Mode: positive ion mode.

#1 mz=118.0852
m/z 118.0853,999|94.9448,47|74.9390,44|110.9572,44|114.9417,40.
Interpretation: Best ion formula, uncertain: C5H12NO2+. This scan alone may not settle the call. Eluted at 10.5 min.

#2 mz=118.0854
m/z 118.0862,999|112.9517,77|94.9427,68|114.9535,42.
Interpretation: Best ion formula, uncertain: C5H12NO2+. This scan alone may not settle the call. Eluted at 10.5 min.

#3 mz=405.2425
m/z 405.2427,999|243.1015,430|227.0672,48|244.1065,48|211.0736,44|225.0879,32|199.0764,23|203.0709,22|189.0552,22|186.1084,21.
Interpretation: Ranked ion formulas (unconfirmed): C27H33O3+ (score 0.78, explains 62%). If C27H33O3+: fragment formulas: 243.1015 C15H15O3+, 227.0672 C14H11O3+, 225.0879 C15H13O2+, 211.0736 C14H11O2+, 203.0709 C12H11O3+, 189.0552 C11H9O3+. Eluted at 10.5 min.

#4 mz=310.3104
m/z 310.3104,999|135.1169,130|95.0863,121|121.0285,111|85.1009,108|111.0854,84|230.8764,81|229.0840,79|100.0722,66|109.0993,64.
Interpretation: Best ion formula, uncertain: C20H40NO+. Eluted at 10.4 min.

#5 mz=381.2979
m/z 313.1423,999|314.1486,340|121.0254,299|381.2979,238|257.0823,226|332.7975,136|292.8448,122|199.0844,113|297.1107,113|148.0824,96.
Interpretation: Composition C21H42NaO4+; not identified further. Another ion of the same compound would help confirm this. Some main peaks are unassigned, so the spectrum may be mixed. Eluted at 10.5 min.

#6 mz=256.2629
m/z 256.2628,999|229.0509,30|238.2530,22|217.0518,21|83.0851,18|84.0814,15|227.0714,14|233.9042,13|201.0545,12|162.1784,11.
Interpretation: Best ion formula, uncertain: C16H34NO+. Eluted at 10.5 min.

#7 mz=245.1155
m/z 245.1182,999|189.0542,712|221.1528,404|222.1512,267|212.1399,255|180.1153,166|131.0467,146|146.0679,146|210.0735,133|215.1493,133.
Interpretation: Tentatively Osthole, COc1ccc2ccc(=O)oc2c1CC=C(C)C (C15H16O3, [M+H]+). Some main peaks are unassigned, so the spectrum may be mixed. Eluted at 10.5 min.

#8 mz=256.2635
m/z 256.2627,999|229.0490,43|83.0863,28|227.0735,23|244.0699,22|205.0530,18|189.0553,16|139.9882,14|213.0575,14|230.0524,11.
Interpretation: Best ion formula, uncertain: C16H34NO+. Eluted at 10.5 min.

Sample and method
Sample origin: Citrus sinensis
MS platform: maXis 4G
Preparation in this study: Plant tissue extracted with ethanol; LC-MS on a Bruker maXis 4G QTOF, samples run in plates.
Run details: material: Roots; genotype: rootstock: Swingle; health: Sick; strain: Valencia; hlb disease rating: 5
Project: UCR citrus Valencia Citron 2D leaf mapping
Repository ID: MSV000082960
